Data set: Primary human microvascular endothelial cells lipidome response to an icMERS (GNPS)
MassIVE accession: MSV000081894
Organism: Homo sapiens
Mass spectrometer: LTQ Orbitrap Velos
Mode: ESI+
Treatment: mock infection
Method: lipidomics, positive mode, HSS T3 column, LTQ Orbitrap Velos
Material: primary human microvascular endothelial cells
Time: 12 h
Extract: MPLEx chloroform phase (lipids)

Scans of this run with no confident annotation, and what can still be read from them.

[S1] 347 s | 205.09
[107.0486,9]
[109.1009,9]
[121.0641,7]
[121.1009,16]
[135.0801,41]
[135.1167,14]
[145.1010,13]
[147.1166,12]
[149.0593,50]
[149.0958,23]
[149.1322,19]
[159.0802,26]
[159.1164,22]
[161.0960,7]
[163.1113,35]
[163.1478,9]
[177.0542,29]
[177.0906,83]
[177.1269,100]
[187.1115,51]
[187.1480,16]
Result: Small ions: 159.1164 C12H15+, 145.1010 C11H13+, 109.1009 C8H13+.

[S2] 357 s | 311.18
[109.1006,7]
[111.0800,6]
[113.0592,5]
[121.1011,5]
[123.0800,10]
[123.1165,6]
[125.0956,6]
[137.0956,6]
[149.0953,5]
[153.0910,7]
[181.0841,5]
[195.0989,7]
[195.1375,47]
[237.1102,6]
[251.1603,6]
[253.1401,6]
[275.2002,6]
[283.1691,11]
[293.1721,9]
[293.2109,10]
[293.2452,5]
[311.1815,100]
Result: Small ions: 153.0910 C9H13O2+, 137.0956 C9H13O+, 125.0956 C8H13O+, 123.1165 C9H15+, 123.0800 C8H11O+, 121.1011 C9H13+, 113.0592 C6H9O2+, 111.0800 C7H11O+, 109.1006 C8H13+.

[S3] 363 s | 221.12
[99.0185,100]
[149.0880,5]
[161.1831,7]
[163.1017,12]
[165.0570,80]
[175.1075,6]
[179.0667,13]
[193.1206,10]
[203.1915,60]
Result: No confident match or formula.

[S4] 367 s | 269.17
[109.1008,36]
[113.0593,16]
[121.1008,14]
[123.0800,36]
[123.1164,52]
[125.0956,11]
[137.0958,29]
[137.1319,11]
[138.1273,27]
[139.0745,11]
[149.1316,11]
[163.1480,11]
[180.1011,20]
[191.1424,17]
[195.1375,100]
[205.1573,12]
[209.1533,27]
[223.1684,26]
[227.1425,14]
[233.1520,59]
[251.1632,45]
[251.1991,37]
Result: Small ions: 163.1480 C12H19+.

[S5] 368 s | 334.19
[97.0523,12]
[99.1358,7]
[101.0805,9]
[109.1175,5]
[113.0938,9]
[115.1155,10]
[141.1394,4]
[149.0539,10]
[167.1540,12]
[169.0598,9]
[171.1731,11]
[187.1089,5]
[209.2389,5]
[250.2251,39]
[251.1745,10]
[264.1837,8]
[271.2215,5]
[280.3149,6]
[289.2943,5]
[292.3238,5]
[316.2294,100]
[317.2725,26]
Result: Small ions: 167.1540 C10H19N2+.

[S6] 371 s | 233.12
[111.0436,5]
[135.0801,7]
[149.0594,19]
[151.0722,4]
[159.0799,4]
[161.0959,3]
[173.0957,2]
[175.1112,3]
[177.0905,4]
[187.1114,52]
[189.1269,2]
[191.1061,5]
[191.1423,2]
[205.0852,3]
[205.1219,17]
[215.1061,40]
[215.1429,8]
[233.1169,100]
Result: Not annotated.

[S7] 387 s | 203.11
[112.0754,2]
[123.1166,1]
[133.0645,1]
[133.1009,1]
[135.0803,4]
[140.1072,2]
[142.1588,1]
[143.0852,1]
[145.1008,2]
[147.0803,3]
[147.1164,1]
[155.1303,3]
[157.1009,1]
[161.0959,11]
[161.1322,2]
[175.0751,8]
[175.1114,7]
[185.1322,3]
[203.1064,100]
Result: Small ions: 140.1072 C8H14NO+, 123.1166 C9H15+.

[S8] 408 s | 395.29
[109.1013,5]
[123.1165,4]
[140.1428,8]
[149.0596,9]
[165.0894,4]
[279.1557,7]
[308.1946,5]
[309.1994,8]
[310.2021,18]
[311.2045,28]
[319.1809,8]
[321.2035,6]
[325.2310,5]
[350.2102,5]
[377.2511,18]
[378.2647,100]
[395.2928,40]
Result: Small ions: 140.1428 C9H18N+, 109.1013 C8H13+.

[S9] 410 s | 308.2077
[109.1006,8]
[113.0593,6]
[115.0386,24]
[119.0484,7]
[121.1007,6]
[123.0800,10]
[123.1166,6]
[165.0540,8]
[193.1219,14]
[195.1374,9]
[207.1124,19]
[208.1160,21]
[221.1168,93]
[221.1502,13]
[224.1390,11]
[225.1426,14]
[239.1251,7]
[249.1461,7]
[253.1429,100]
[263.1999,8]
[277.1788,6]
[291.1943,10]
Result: Small ions: 123.1166 C9H15+, 121.1007 C9H13+, 109.1006 C8H13+.

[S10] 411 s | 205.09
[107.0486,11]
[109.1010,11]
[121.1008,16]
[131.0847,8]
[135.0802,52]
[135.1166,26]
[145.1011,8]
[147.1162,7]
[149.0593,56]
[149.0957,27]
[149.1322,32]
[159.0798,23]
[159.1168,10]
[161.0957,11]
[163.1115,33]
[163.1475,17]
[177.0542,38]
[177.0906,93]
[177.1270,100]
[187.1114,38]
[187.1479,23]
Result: Small ions: 159.1168 C12H15+, 145.1011 C11H13+, 131.0847 C10H11+, 109.1010 C8H13+.

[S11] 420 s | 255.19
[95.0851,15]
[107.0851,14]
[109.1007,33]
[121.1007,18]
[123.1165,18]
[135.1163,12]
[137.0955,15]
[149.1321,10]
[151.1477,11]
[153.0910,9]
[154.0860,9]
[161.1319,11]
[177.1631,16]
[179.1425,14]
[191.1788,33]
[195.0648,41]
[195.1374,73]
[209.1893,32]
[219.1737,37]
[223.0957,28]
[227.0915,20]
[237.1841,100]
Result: Small ions: 151.1477 C11H19+, 149.1321 C11H17+, 135.1163 C10H15+, 123.1165 C9H15+, 121.1007 C9H13+, 109.1007 C8H13+, 107.0851 C8H11+, 95.0851 C7H11+.

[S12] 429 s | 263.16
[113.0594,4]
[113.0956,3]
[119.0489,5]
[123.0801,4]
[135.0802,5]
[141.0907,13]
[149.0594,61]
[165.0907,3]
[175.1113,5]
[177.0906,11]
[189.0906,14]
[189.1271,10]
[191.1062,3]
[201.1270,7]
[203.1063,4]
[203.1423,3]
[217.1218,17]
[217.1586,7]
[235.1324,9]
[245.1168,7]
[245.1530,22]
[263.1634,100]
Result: Small ions: 141.0907 C8H13O2+, 123.0801 C8H11O+, 113.0956 C7H13O+, 113.0594 C6H9O2+.

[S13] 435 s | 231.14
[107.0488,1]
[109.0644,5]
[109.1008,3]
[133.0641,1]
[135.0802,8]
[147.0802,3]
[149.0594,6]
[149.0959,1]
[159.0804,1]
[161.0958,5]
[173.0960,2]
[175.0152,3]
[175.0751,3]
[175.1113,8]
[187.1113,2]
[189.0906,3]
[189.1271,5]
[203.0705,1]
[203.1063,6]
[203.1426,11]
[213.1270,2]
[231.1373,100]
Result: Small ions: 109.1008 C8H13+.

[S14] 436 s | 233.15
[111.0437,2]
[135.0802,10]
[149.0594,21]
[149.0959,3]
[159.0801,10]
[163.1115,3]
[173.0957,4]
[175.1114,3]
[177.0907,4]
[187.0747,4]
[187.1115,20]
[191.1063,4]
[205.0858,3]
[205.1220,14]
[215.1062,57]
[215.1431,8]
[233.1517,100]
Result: Small ions: 163.1115 C11H15O+.

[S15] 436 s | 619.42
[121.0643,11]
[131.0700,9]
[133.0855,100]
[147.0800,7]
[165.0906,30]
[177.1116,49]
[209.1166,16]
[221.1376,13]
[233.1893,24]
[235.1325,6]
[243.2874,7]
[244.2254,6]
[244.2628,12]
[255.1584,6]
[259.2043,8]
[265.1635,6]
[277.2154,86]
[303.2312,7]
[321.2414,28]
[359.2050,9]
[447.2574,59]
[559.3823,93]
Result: Small ions: 133.0855 C6H13O3+, 131.0700 C6H11O3+, 121.0643 C8H9O+. Commonly read as 133.0855 (polyethylene glycol unit), though other structures fit.

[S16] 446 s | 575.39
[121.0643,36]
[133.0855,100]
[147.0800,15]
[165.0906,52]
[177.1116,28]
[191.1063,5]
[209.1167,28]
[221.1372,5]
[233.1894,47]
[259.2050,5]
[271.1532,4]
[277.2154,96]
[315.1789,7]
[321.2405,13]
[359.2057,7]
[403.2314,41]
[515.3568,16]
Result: Small ions: 133.0855 C6H13O3+, 121.0643 C8H9O+. Commonly read as 133.0855 (polyethylene glycol unit), though other structures fit.

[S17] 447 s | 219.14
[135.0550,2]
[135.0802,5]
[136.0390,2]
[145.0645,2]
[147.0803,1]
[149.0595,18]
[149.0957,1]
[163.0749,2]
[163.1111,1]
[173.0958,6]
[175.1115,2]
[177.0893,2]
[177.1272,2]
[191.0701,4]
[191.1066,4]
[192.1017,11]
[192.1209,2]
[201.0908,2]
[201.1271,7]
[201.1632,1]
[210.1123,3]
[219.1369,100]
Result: Unknown.

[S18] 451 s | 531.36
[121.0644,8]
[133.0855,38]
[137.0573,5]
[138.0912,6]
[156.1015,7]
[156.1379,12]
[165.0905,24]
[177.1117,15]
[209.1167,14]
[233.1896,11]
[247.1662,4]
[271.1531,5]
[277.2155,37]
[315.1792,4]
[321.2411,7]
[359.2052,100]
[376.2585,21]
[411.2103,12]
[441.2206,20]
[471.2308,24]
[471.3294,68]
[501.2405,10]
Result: Small ions: 156.1379 C9H18NO+, 156.1015 C8H14NO2+, 138.0912 C8H12NO+, 133.0855 C6H13O3+, 121.0644 C8H9O+. Commonly read as 133.0855 (polyethylene glycol unit), though other structures fit.

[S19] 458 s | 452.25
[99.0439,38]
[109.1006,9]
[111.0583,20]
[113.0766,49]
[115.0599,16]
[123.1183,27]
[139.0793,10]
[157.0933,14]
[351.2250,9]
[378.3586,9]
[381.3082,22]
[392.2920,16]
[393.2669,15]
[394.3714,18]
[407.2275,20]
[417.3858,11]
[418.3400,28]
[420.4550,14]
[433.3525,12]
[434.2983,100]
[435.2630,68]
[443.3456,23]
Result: Small ions: 109.1006 C8H13+, 99.0439 C5H7O2+.

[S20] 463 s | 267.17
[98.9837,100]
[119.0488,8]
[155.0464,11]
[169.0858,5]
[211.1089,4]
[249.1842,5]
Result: Small ions: 169.0858 C9H13O3+.

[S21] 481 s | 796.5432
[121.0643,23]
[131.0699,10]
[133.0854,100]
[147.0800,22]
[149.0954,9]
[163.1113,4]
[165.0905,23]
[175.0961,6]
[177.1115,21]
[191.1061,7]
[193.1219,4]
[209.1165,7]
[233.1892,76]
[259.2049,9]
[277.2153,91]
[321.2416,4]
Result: Small ions: 149.0954 C10H13O+, 133.0854 C6H13O3+, 131.0699 C6H11O3+, 121.0643 C8H9O+. Commonly read as 133.0854 (polyethylene glycol unit), though other structures fit.

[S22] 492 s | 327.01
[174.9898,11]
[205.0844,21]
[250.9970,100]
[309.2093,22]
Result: Likely inorganic or metal-containing ion. This scan alone may not settle the call.
